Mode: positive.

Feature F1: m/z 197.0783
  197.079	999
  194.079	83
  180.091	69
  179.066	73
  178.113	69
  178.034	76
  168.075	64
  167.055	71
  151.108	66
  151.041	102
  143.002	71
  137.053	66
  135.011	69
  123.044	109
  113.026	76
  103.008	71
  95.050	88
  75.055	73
Tentative composition C8H14NaO4+. Retention time: 31 s.
